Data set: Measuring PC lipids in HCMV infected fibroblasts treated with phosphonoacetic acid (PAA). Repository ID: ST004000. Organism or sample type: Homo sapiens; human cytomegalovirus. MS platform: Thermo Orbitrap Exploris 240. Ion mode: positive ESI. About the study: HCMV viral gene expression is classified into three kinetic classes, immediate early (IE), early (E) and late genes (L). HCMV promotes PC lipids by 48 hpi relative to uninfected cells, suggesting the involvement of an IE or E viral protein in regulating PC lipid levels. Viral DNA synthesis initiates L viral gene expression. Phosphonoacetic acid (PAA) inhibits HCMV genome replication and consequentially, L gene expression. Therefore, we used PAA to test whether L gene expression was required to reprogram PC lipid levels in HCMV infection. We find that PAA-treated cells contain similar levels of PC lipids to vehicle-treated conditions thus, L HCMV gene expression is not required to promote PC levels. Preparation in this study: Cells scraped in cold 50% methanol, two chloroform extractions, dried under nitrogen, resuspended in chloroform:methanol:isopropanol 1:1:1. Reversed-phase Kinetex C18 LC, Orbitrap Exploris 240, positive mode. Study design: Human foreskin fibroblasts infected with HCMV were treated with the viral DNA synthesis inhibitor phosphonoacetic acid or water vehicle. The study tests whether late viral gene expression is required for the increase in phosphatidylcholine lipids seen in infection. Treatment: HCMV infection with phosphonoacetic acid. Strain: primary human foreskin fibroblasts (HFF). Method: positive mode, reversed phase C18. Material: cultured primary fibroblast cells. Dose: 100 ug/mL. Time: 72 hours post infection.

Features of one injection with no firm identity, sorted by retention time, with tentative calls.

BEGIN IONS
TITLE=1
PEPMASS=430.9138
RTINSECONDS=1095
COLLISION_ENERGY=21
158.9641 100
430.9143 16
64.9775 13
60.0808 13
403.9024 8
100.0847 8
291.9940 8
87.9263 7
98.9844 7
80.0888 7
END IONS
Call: Likely inorganic or metal-containing ion. This scan alone may not settle the call. The spectrum may be mixed.

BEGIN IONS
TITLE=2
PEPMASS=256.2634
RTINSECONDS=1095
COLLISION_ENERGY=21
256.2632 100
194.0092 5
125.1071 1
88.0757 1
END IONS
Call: The ion is C16H34NO+. Possibly formed in the source.

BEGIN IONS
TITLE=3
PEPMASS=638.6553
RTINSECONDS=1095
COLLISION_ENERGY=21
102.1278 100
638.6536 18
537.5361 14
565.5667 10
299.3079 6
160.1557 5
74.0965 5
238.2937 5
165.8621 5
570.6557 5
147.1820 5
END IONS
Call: Ranked ion formulas (unconfirmed): C40H84N3O2+, score 0.26.

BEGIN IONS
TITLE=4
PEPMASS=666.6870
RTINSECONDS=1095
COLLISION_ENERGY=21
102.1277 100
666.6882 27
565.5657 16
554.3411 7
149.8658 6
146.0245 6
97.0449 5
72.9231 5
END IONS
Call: Ranked ion formulas (unconfirmed): C42H88N3O2+, score 0.40.

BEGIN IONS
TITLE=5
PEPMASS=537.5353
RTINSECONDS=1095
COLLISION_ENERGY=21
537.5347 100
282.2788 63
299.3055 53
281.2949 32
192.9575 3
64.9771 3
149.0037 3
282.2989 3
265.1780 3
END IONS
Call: [M+H]+ of C34H68N2O2; probably N-[2-(hexadecanoylamino)ethyl]hexadecanamide, CCCCCCCCCCCCCCCC(=O)NCCNC(=O)CCCCCCCCCCCCCCC or a near isomer.
Possible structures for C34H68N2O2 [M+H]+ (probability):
  N-[2-(hexadecanoylamino)ethyl]hexadecanamide, CCCCCCCCCCCCCCCC(=O)NCCNC(=O)CCCCCCCCCCCCCCC (72%)
  2-hexyl-N-[2-(2-hexyldecanoylamino)ethyl]decanamide, CCCCCCCCC(CCCCCC)C(=O)NCCNC(=O)C(CCCCCC)CCCCCCCC (4%)
  something else (24%)
Annotated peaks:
  281.2949 = C18H37N2+
  282.2788 = C18H36NO+
  299.3055 = C18H39N2O+
  537.5347 = precursor

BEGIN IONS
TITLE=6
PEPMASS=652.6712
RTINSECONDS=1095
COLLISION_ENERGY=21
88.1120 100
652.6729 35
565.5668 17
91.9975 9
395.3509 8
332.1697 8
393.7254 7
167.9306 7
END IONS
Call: Ranked ion formulas (unconfirmed): C41H86N3O2+, score 0.29.

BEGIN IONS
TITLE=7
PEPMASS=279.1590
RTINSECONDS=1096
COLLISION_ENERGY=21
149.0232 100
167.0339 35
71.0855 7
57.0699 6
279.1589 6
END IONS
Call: [M+H]+ of C16H22O4; best candidate, uncertain: MEHP, CCCCC(CC)COC(=O)c1ccccc1C(=O)O. Class: Benzene and substituted derivatives.
Possible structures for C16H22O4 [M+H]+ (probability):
  MEHP, CCCCC(CC)COC(=O)c1ccccc1C(=O)O (67%)
  Octyl hydrogen phthalate, CCCCCCCCOC(=O)c1ccccc1C(=O)O (4%)
  something else (29%)
Annotated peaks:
  57.0699 = C4H9+
  71.0855 = C5H11+
  149.0232 = C8H5O3+
  167.0339 = C8H7O4+
  279.1589 = precursor

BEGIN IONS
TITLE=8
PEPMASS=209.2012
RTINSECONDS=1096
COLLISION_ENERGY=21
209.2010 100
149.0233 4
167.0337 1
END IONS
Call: The ion is C13H25N2+. This scan alone may not settle the call.

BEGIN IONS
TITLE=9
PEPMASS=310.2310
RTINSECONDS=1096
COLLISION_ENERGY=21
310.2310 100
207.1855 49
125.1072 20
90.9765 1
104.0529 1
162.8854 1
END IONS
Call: [M+H]+ of C17H31N3S; best candidate, uncertain: N,N'-dicyclohexylthiomorpholine-4-carboximidamide, C1CCC(N=C(NC2CCCCC2)N2CCSCC2)CC1.
Possible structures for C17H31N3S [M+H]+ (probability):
  N,N'-dicyclohexylthiomorpholine-4-carboximidamide, C1CCC(N=C(NC2CCCCC2)N2CCSCC2)CC1 (57%)
  something else (43%)
Annotated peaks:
  125.1072 = C7H13N2+
  207.1855 = C13H23N2+
  310.2310 = precursor

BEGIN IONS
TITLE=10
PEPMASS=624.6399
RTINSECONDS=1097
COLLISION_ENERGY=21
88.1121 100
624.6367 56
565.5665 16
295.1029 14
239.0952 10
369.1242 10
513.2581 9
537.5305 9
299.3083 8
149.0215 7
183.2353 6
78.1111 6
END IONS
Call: Ranked ion formulas (unconfirmed): C39H82N3O2+, score 0.13. Neutral losses: C3H9N to 565.5665.

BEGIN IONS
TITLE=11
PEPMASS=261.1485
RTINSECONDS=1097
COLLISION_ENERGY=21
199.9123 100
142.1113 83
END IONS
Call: The ion is C16H21O3+. Another ion of the same compound would help confirm this.

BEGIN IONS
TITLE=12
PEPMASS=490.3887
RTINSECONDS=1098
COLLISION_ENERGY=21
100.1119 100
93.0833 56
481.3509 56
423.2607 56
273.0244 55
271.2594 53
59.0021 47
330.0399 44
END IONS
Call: Best ion formula, uncertain: C30H52NO4+. Much of the strong signal is not assigned to this ion.

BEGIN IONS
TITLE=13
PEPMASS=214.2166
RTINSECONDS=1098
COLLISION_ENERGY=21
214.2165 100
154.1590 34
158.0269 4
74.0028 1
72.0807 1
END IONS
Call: Ion C13H28NO+, likely [M+H]+ of C13H27NO; structure open.
Annotated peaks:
  72.0807 = C4H10N+
  154.1590 = C10H20N+ (loss of C3H8O)
  214.2165 = precursor

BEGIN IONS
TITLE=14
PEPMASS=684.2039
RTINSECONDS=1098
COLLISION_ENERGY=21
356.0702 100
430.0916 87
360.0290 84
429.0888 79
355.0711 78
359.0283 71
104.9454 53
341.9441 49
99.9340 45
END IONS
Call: Likely siloxane background ion.

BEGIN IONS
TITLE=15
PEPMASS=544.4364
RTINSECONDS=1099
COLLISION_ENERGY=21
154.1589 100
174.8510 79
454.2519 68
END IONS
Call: Best ion formula, uncertain: C34H58NO4+.

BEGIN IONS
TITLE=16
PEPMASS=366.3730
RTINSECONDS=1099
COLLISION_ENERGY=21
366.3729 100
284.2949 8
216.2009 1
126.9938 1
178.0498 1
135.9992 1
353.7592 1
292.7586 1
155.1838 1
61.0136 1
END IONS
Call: Best ion formula, uncertain: C24H48NO+.
Possible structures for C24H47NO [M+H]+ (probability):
  N-cyclohexyloctadecanamide, CCCCCCCCCCCCCCCCCC(=O)NC1CCCCC1 (12%)
  something else (88%)
Annotated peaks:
  284.2949 = C18H38NO+ (loss of C6H10)
  366.3729 = precursor

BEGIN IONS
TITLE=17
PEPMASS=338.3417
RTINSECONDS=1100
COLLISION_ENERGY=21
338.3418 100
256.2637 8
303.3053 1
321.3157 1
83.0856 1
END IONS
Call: Ion C22H44NO+, likely [M+H]+ of C22H43NO; structure open.
Possible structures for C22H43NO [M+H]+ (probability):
  N-cyclohexylhexadecanamide, CCCCCCCCCCCCCCCC(=O)NC1CCCCC1 (11%)
  something else (89%)
Annotated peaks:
  83.0856 = C6H11+
  256.2637 = C16H34NO+ (loss of C6H10)
  303.3053 = C22H39+ (loss of H2O + NH3)
  321.3157 = C22H41O+ (loss of NH3)
  338.3418 = precursor

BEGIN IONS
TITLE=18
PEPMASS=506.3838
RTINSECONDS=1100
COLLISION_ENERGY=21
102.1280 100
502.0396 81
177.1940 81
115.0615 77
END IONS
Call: Best ion formula, uncertain: C30H52NO5+.

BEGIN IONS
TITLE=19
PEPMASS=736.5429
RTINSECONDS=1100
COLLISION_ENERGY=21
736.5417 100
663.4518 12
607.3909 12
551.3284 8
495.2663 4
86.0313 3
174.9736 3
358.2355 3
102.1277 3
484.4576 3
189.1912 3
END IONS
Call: No confident match or formula.

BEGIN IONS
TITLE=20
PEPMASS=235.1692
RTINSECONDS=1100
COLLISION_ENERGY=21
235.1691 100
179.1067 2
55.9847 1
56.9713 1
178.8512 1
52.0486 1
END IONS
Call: Best ion formula, uncertain: C15H23O2+.

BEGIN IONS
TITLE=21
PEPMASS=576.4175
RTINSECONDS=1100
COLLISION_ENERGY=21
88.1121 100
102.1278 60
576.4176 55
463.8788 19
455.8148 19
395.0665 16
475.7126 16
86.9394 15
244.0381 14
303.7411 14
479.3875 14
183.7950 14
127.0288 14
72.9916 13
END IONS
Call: Unknown.

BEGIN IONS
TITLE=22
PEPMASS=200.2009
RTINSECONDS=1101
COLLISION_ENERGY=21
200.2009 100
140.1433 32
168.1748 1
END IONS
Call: Ion C12H26NO+, likely [M+H]+ of C12H25NO; structure open.
Annotated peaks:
  140.1433 = C9H18N+ (loss of C3H8O)
  200.2009 = precursor

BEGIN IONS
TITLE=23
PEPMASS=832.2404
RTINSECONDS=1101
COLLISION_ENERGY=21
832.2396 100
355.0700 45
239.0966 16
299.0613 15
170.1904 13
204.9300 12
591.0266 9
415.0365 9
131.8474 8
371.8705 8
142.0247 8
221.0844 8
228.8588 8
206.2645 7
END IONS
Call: Likely siloxane background ion. This scan alone may not settle the call.

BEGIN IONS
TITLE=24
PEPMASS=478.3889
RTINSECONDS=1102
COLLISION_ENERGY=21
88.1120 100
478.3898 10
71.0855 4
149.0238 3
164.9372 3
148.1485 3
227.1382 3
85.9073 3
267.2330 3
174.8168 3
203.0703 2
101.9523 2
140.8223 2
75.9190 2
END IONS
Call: Best ion formula, uncertain: C29H52NO4+.
Annotated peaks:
  71.0855 = C5H11+
  88.1120 = C5H14N+
  478.3898 = precursor

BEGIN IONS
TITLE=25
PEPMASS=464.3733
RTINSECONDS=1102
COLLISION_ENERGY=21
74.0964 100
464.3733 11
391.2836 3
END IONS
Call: Best ion formula, uncertain: C28H50NO4+.
Annotated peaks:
  74.0964 = C4H12N+
  464.3733 = precursor

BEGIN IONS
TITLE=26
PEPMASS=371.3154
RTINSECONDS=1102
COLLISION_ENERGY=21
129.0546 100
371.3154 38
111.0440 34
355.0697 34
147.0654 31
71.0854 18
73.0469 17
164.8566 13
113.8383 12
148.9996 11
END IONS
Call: Likely Di(2-ethylhexyl) adipate, CCCCC(CC)COC(=O)CCCCC(=O)OCC(CC)CCCC (C22H42O4, [M+H]+).
Possible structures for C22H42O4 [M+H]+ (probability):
  Di(2-ethylhexyl) adipate, CCCCC(CC)COC(=O)CCCCC(=O)OCC(CC)CCCC (88%)
  Dioctyl adipate, CCCCCCCCOC(=O)CCCCC(=O)OCCCCCCCC (3%)
  something else (9%)
Annotated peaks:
  71.0854 = C5H11+
  111.0440 = C6H7O2+
  129.0546 = C6H9O3+
  147.0654 = C6H11O4+
  371.3154 = precursor

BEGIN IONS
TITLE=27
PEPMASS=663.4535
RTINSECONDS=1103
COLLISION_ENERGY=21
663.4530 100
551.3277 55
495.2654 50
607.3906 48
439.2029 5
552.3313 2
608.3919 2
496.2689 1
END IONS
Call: Likely Tris(2,4-di-tert-butylphenyl)phosphate, CC(C)(C)c1ccc(OP(=O)(Oc2ccc(C(C)(C)C)cc2C(C)(C)C)Oc2ccc(C(C)(C)C)cc2C(C)(C)C)c(C(C)(C)C)c1 (C42H63O4P, [M+H]+).
Possible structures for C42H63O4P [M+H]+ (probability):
  Tris(2,4-di-tert-butylphenyl)phosphate, CC(C)(C)c1ccc(OP(=O)(Oc2ccc(C(C)(C)C)cc2C(C)(C)C)Oc2ccc(C(C)(C)C)cc2C(C)(C)C)c(C(C)(C)C)c1 (81%)
  something else (19%)
Annotated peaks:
  439.2029 = C26H32O4P+
  495.2654 = C30H40O4P+
  551.3277 = C34H48O4P+
  607.3906 = C38H56O4P+ (loss of C4H8)
  663.4530 = precursor

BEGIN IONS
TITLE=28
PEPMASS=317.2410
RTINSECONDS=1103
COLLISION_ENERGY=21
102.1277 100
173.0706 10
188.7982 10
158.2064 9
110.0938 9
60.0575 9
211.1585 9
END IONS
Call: Not annotated.

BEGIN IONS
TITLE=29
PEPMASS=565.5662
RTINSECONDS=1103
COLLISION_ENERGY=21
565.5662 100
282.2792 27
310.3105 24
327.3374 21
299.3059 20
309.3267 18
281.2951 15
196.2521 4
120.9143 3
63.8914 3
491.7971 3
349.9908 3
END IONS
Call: [M+H]+ of C36H72N2O2; probably N-[2-(hexadecanoylamino)ethyl]octadecanamide, CCCCCCCCCCCCCCCCCC(=O)NCCNC(=O)CCCCCCCCCCCCCCC or a near isomer.
Possible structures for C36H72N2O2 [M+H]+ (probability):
  N-[2-(hexadecanoylamino)ethyl]octadecanamide, CCCCCCCCCCCCCCCCCC(=O)NCCNC(=O)CCCCCCCCCCCCCCC (72%)
  something else (28%)
Annotated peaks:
  281.2951 = C18H37N2+
  282.2792 = C18H36NO+
  299.3059 = C18H39N2O+
  309.3267 = C20H41N2+
  310.3105 = C20H40NO+
  327.3374 = C20H43N2O+
  565.5662 = precursor
